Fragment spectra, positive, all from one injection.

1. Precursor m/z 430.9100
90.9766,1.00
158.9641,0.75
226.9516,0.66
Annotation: Reads as inorganic or metal-containing ion. Confidence 0.80. Eluted at 430 s.

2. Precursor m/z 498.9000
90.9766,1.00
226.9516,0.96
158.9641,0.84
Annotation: Probably not a sample metabolite as such: salt cluster ion, C7H3O10F6Na6+. Confidence 0.96. Eluted at 431 s.

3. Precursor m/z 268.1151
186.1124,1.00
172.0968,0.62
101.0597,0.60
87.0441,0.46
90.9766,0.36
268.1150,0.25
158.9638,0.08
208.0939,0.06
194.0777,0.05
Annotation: C11H19NNaO5+; most likely C11H19NO5 as [M+Na]+. No structure assigned. Likely class: Carboxylic acids and derivatives. Another ion of the same compound would help confirm this. Confidence 0.83. Eluted at 433 s.
Peak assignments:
  m/z 87.0441 C4H7O2+
  m/z 101.0597 C5H9O2+
  m/z 172.0968 C8H14NO3+
  m/z 186.1124 C9H16NO3+
  m/z 194.0777 C8H13NNaO3+
  m/z 208.0939 C9H15NNaO3+
  m/z 268.1150 C11H19NNaO5+ (precursor)

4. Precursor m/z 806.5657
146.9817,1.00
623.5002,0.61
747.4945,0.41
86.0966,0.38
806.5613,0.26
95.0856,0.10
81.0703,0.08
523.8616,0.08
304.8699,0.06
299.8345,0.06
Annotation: Tentative composition C44H82NNaO8P+. Likely class: Glycerophospholipids. Confidence 0.63. Eluted at 433 s.
Peak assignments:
  m/z 81.0703 C6H9+
  m/z 86.0966 C5H12N+
  m/z 95.0856 C7H11+
  m/z 146.9817 C2H5NaO4P+
  m/z 747.4945 C41H73NaO8P+
  m/z 806.5613 C44H82NNaO8P+ (precursor)

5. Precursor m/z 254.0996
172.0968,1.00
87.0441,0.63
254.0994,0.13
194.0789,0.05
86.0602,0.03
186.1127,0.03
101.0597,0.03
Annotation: Tentatively 2-[acetyl(2-acetyloxyethyl)amino]ethyl acetate, CC(=O)OCCN(CCOC(C)=O)C(C)=O (C10H17NO5, [M+Na]+). Likely class: Carboxylic acids and derivatives. Confidence 0.65. Eluted at 434 s.
Peak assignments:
  m/z 87.0441 C4H7O2+
  m/z 172.0968 C8H14NO3+
  m/z 194.0789 C8H13NNaO3+
  m/z 254.0994 C10H17NNaO5+ (precursor)
Candidates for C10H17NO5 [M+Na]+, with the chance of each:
  0.65 2-[acetyl(2-acetyloxyethyl)amino]ethyl acetate, CC(=O)OCCN(CCOC(C)=O)C(C)=O
  0.35 not listed

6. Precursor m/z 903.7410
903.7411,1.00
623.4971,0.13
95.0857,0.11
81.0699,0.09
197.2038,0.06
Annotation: Ion formula C57H100NaO6+; adduct and structure open. Likely class: Glycerolipids. A better scan would help confirm this. Confidence 0.96. Eluted at 434 s.
Peak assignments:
  m/z 81.0699 C6H9+
  m/z 95.0857 C7H11+
  m/z 903.7411 C57H100NaO6+ (precursor)

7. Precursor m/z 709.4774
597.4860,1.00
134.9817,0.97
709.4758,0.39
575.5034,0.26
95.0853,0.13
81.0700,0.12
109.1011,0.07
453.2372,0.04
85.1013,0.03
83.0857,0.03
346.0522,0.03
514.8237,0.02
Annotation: C38H71NaO8P+; most likely C38H71O8P as [M+Na]+. No structure assigned. Likely class: Glycerophospholipids. Confidence 0.99. Eluted at 434 s.
Peak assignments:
  m/z 81.0700 C6H9+
  m/z 95.0853 C7H11+
  m/z 109.1011 C8H13+
  m/z 134.9817 CH5NaO4P+
  m/z 709.4758 C38H71NaO8P+ (precursor)
Candidates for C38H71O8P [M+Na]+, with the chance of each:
  0.30 CCCCCC=CCC=CCCCCCCCC(=O)OC(COC(=O)CCCCCCCCCCCCCCC)COP(=O)(O)OC
  0.05 CCCCCC=CCC=CCCCCCCCC(=O)OCC(COP(=O)(O)OC)OC(=O)CCCCCCCCCCCCCCC (in silico)
  0.04 CCCCCCC=CCC=CCCCCCCCC(=O)OC(COC(=O)CCCCCCCCCCCCCC)COP(=O)(O)OC
  0.03 CCCCCC=CCC=CCCCCCCCCCC(=O)OC(COC(=O)CCCCCCCCCCCCC)COP(=O)(O)OC
  0.58 not listed

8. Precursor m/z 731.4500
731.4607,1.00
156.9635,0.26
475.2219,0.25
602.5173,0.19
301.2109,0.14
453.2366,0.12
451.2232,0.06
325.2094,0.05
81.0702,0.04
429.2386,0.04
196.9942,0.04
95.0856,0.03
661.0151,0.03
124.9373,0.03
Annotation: Fragments with one fitting formula: 95.0856 C7H11+, 81.0702 C6H9+. Eluted at 435 s.

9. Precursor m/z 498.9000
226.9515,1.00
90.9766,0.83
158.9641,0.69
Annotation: Probably not a sample metabolite as such: salt cluster ion, C7H3O10F6Na6+. Confidence 0.96. Eluted at 437 s.

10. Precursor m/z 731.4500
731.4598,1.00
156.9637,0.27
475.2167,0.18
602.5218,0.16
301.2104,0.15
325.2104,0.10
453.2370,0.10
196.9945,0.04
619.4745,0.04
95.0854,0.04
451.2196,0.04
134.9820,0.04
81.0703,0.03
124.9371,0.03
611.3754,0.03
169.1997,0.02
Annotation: Fragments with one fitting formula: 95.0854 C7H11+, 81.0703 C6H9+. Eluted at 438 s.

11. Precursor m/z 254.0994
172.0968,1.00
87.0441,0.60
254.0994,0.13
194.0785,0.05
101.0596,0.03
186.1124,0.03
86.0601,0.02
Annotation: Tentatively 2-[acetyl(2-acetyloxyethyl)amino]ethyl acetate, CC(=O)OCCN(CCOC(C)=O)C(C)=O (C10H17NO5, [M+Na]+). Likely class: Carboxylic acids and derivatives. Confidence 0.65. Eluted at 440 s.
Peak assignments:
  m/z 87.0441 C4H7O2+
  m/z 172.0968 C8H14NO3+
  m/z 194.0785 C8H13NNaO3+
  m/z 254.0994 C10H17NNaO5+ (precursor)
Candidates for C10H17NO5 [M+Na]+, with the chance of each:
  0.65 2-[acetyl(2-acetyloxyethyl)amino]ethyl acetate, CC(=O)OCCN(CCOC(C)=O)C(C)=O
  0.35 not listed

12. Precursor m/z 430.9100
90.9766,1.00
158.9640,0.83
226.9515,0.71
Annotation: Reads as inorganic or metal-containing ion. Confidence 0.80. Eluted at 442 s.

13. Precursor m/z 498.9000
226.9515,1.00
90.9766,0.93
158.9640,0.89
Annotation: Probably not a sample metabolite as such: salt cluster ion, C7H3O10F6Na6+. Confidence 0.96. Eluted at 444 s.

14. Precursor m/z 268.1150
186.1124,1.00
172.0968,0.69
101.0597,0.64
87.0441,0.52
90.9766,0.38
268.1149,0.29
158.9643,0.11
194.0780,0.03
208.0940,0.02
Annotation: C11H19NNaO5+; most likely C11H19NO5 as [M+Na]+. No structure assigned. Likely class: Carboxylic acids and derivatives. Another ion of the same compound would help confirm this. Confidence 0.84. Eluted at 445 s.
Peak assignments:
  m/z 87.0441 C4H7O2+
  m/z 101.0597 C5H9O2+
  m/z 172.0968 C8H14NO3+
  m/z 186.1124 C9H16NO3+
  m/z 268.1149 C11H19NNaO5+ (precursor)

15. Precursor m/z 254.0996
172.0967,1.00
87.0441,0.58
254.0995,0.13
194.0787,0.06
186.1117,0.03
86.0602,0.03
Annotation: Tentatively 2-[acetyl(2-acetyloxyethyl)amino]ethyl acetate, CC(=O)OCCN(CCOC(C)=O)C(C)=O (C10H17NO5, [M+Na]+). Likely class: Carboxylic acids and derivatives. Confidence 0.65. Eluted at 446 s.
Peak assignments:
  m/z 87.0441 C4H7O2+
  m/z 172.0967 C8H14NO3+
  m/z 194.0787 C8H13NNaO3+
  m/z 254.0995 C10H17NNaO5+ (precursor)
Candidates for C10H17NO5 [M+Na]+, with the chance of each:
  0.65 2-[acetyl(2-acetyloxyethyl)amino]ethyl acetate, CC(=O)OCCN(CCOC(C)=O)C(C)=O
  0.35 not listed

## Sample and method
Source: Zea mays, Bacillus subtilis
Acquired on: Q-Exactive
Preparation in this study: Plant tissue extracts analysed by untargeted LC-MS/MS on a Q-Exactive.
Time: time point T3
Material: seed
Study: Corn Time Laps II
